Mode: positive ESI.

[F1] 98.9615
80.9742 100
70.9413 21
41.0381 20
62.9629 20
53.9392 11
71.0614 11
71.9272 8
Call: Likely inorganic or metal-containing ion. Estimated probability 0.80.

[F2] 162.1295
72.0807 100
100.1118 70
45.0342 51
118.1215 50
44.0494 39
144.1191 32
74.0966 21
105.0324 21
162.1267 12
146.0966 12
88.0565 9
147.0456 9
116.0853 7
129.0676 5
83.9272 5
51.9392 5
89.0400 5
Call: Precursor loses H2O to 144.1191. By mass alone: 146.0966 C10H12N+, 100.1118 C6H14N+, 74.0966 C4H12N+, 72.0807 C4H10N+, 44.0494 C2H6N+.

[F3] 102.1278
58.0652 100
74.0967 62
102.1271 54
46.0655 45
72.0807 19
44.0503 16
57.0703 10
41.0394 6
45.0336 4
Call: Likely Triethylamine, CCN(CC)CC (C6H15N, [M+H]+). Estimated probability 0.80.
Possible structures for C6H15N [M+H]+ (probability): Triethylamine, CCN(CC)CC (0.80); not listed (0.20)
Assigned peaks: m/z 41.0394 C3H5+ (loss of C3H11N); m/z 44.0503 C2H6N+ (loss of C4H10); m/z 46.0655 C2H8N+ (loss of C4H8); m/z 57.0703 C4H9+ (loss of C2H7N); m/z 58.0652 C3H8N+ (loss of C3H8); m/z 72.0807 C4H10N+ (loss of C2H6); m/z 74.0967 C4H12N+ (loss of C2H4); m/z 102.1271 C6H16N+ precursor

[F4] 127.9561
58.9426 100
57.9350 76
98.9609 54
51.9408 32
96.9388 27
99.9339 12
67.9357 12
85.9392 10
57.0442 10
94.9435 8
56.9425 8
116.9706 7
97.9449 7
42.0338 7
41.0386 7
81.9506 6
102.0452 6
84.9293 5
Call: Likely inorganic or metal-containing ion. Estimated probability 0.80.

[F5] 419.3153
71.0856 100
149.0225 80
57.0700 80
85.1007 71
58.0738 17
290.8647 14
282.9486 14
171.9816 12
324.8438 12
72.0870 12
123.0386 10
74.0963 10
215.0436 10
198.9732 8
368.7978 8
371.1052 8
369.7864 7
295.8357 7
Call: Tentative composition C26H43O4+. This spectrum alone may not be enough to confirm it. Estimated probability 0.73.
Assigned peaks: m/z 57.0700 C4H9+; m/z 71.0856 C5H11+; m/z 85.1007 C6H13+; m/z 149.0225 C8H5O3+

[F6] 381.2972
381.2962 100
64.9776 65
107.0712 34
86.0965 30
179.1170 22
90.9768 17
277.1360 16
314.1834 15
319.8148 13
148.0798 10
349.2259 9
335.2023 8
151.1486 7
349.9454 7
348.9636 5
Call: By mass alone: 151.1486 C11H19+, 86.0965 C5H12N+. Commonly read as 86.0965 (leucine or isoleucine immonium), though other structures fit.

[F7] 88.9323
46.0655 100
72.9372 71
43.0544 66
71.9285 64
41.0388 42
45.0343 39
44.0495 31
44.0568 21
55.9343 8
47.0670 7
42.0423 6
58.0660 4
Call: Likely iron adduct ion: FeHO2+. Estimated probability 0.97.

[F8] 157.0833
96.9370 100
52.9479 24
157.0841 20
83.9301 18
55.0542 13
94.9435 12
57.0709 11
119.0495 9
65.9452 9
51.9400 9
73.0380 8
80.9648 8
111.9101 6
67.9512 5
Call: Likely inorganic or metal-containing ion. Estimated probability 0.80.

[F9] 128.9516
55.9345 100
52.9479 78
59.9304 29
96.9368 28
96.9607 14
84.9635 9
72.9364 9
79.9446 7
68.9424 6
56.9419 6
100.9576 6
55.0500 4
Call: Likely inorganic or metal-containing ion. Estimated probability 0.80.

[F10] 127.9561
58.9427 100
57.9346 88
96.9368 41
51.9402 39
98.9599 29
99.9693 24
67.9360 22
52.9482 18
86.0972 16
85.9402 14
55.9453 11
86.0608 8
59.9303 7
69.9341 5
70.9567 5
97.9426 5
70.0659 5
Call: Likely inorganic or metal-containing ion. Estimated probability 0.80.

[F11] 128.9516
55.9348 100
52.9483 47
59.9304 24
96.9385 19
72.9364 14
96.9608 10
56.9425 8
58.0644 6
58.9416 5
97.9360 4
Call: Likely inorganic or metal-containing ion. Estimated probability 0.80.

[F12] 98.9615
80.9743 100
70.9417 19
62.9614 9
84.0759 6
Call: Likely inorganic or metal-containing ion. Estimated probability 0.80.

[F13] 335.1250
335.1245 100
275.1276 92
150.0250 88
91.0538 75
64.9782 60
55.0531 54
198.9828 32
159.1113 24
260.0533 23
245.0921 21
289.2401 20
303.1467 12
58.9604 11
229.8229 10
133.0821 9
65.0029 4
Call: Tentative composition C19H20NaO4+. This scan alone may not settle the call.

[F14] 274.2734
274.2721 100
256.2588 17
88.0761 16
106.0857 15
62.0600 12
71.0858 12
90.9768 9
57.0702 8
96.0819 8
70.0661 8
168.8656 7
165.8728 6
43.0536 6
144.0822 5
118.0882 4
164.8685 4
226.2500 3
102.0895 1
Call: Composition C16H36NO2+; not identified further.

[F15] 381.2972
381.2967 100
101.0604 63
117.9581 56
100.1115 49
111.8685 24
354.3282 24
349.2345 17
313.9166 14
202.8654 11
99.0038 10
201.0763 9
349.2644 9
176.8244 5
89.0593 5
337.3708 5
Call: By mass alone: 100.1115 C6H14N+, 89.0593 C4H9O2+.

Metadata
Sample origin: Homo sapiens
Mass spectrometer: 6545 Q-TOF LC/MS
Data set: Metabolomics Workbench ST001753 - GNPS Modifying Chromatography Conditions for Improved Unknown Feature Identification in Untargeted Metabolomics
Tags: GNPS
